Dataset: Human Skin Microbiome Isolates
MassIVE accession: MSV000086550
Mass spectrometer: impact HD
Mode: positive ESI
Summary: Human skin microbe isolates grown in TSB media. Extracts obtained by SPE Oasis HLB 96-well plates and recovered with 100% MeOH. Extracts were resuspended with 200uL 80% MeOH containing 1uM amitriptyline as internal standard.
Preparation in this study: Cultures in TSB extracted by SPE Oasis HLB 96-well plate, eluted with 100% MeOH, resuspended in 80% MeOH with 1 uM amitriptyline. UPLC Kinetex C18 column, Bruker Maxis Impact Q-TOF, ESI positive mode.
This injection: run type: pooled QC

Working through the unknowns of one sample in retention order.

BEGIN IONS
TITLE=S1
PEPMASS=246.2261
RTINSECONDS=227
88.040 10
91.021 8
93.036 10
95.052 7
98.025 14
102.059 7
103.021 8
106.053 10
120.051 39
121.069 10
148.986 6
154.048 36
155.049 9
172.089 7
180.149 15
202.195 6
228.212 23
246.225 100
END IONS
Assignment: Not annotated.

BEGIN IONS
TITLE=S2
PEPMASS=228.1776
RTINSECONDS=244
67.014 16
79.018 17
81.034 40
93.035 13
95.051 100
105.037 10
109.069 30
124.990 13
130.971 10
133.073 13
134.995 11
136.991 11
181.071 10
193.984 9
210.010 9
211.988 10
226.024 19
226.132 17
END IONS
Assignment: Not annotated.

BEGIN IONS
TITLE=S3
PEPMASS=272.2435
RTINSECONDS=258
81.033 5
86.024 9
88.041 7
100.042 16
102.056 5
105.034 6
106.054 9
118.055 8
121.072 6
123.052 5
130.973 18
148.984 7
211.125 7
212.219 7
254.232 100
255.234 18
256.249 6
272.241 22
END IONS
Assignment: Mass differences fit H2O to 254.232.

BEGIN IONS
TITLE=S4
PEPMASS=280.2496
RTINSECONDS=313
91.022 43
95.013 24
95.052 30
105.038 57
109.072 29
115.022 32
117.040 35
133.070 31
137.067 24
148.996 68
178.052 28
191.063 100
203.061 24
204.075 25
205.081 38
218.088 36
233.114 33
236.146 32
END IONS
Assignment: Not annotated.

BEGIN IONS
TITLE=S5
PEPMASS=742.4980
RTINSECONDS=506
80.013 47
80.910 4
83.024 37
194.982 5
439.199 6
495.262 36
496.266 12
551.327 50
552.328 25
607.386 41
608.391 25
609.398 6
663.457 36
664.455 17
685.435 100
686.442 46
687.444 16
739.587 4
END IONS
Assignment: Small ions: 83.024 C3H3N2O+, 80.013 C4H2NO+.
